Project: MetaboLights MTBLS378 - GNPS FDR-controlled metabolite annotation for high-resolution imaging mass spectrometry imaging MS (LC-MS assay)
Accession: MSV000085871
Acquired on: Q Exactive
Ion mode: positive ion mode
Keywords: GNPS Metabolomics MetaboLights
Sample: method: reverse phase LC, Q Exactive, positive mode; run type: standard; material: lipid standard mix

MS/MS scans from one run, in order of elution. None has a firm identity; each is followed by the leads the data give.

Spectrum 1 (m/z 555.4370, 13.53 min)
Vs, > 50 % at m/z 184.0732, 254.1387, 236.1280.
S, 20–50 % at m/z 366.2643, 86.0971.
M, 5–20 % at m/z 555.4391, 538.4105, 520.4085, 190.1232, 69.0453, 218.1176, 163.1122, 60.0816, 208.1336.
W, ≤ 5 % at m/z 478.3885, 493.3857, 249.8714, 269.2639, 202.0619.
Fragments with one fitting formula: 163.1122 C11H15O+, 86.0971 C5H12N+, 69.0453 C3H5N2+, 60.0816 C3H10N+. No confident formula. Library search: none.

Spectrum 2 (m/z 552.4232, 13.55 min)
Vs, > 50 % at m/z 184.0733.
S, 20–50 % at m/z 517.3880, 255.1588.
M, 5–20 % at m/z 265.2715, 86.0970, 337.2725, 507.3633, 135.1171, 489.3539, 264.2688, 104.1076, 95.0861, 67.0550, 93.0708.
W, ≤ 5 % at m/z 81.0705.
Precursor loses H2O + NH3 to 517.3880. Fragments with one fitting formula: 135.1171 C10H15+, 104.1076 C5H14NO+, 95.0861 C7H11+, 93.0708 C7H9+, 86.0970 C5H12N+, 67.0550 C5H7+. No confident formula. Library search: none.

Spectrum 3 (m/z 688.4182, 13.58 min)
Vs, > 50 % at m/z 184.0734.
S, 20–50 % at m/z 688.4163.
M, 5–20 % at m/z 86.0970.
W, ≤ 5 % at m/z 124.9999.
C35H63NO10P+; most likely C35H62NO10P as [M+H]+. No structure assigned.
Peaks: 688.4163 C35H63NO10P+ (precursor); 86.0970 C5H12N+

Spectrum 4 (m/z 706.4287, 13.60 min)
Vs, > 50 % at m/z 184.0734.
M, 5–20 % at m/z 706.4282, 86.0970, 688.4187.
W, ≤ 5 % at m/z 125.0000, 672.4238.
Tentative composition C35H65NO11P+.
Peaks: 706.4282 C35H65NO11P+ (precursor); 688.4187 C35H63NO10P+ loss of H2O; 86.0970 C5H12N+

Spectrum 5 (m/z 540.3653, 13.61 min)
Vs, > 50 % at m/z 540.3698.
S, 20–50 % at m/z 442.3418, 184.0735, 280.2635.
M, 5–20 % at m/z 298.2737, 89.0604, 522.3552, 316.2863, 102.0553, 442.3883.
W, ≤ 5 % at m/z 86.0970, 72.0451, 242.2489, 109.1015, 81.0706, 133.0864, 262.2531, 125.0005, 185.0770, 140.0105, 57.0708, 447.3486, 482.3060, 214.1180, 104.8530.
C26H55NO8P+; most likely C26H54NO8P as [M+H]+. No structure assigned.

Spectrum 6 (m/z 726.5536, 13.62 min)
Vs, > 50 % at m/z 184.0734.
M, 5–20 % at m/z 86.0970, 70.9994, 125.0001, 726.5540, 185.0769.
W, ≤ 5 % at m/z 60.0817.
Tentative composition C40H77N3O6P+.
Peaks: 726.5540 C40H77N3O6P+ (precursor); 86.0970 C5H12N+; 60.0817 C3H10N+

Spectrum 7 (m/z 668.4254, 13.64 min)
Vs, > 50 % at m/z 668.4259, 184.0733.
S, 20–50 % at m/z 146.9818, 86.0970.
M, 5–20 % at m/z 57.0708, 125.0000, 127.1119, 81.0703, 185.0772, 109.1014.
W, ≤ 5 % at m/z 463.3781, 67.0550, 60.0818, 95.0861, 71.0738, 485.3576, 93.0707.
Tentative composition C34H64NNaO8P+.
Peaks: 668.4259 C34H64NNaO8P+ (precursor); 463.3781 C27H52NaO4+; 146.9818 C2H5NaO4P+; 127.1119 C8H15O+; 109.1014 C8H13+; 95.0861 C7H11+; 86.0970 C5H12N+; 81.0703 C6H9+; 67.0550 C5H7+; 60.0818 C3H10N+; 57.0708 C4H9+

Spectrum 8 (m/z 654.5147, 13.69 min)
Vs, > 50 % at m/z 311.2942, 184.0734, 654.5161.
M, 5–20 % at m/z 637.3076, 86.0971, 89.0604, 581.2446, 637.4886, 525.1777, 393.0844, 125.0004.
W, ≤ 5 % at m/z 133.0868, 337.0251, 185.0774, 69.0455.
Fragments with one fitting formula: 89.0604 C4H9O2+, 86.0971 C5H12N+. No confident formula. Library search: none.

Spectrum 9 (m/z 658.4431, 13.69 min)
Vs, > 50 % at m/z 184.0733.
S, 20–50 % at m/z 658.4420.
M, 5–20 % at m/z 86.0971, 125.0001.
Tentative composition C35H65NO8P+.
Peaks: 658.4420 C35H65NO8P+ (precursor); 86.0971 C5H12N+

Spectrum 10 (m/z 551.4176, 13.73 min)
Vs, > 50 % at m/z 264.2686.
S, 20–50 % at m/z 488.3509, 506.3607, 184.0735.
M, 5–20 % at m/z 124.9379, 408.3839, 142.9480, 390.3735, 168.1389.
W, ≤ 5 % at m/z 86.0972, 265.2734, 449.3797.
C28H60N2O6P+; most likely C28H56NO6P as [M+NH4]+. No structure assigned.
Peaks: 506.3607 C26H53NO6P+ loss of C2H7N; 488.3509 C26H51NO5P+ loss of C2H9NO; 408.3839 C26H50NO2+; 390.3735 C26H48NO+; 264.2686 C18H34N+; 168.1389 C10H18NO+
Candidates for C28H56NO6P [M+NH4]+, with the chance of each: CCCCCCCCCCCCCC=CC(O)C(COP(=O)(O)OCC)NC(=O)CCCCCCC (in silico): 10%; not listed: 90%

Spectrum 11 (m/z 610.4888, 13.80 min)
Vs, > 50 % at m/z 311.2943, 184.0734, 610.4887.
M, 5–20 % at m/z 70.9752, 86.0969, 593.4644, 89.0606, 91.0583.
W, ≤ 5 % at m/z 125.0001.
Fragments with one fitting formula: 89.0606 C4H9O2+, 86.0969 C5H12N+. No confident formula. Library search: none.

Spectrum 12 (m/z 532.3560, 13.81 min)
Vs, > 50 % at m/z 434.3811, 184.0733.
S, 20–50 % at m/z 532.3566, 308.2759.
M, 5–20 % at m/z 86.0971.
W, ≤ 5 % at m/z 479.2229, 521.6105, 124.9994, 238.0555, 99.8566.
Precursor loses H3PO4 to 434.3811. Fragments with one fitting formula: 86.0971 C5H12N+. No confident formula. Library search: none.

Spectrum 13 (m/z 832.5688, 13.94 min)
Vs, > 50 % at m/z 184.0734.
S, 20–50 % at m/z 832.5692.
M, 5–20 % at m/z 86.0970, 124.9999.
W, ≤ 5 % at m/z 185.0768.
Tentative composition C44H83NO11P+.
Peaks: 832.5692 C44H83NO11P+ (precursor); 86.0970 C5H12N+

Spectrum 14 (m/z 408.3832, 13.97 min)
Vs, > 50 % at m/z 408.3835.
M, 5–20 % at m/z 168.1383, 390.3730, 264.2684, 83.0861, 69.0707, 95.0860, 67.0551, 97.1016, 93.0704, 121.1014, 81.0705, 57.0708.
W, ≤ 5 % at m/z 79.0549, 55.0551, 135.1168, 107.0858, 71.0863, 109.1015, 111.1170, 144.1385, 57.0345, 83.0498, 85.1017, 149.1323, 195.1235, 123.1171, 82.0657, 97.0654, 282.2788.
Probably Cer 26:1;O2, C26H51NO3, as [M+H-H2O]+.
Peaks: 408.3835 C26H50NO2+ (precursor); 168.1383 C10H18NO+; 149.1323 C11H17+; 144.1385 C8H18NO+; 135.1168 C10H15+; 123.1171 C9H15+; 121.1014 C9H13+; 111.1170 C8H15+; 109.1015 C8H13+; 107.0858 C8H11+; 97.1016 C7H13+; 95.0860 C7H11+; 93.0704 C7H9+; 85.1017 C6H13+; 83.0861 C6H11+; 83.0498 C5H7O+; 81.0705 C6H9+; 79.0549 C6H7+; 71.0863 C5H11+; 69.0707 C5H9+; 67.0551 C5H7+; 57.0708 C4H9+; 57.0345 C3H5O+; 55.0551 C4H7+

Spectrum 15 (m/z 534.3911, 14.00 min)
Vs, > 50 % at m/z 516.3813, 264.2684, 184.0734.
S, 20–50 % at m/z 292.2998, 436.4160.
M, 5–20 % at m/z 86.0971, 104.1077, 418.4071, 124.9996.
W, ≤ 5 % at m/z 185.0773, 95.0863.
A weak lead: CerP 28:1;O2, C28H56NO6P, [M+H]+.
Peaks: 516.3813 C28H55NO5P+ loss of H2O; 436.4160 C28H54NO2+ loss of H3PO4; 104.1077 C5H14NO+; 86.0971 C5H12N+
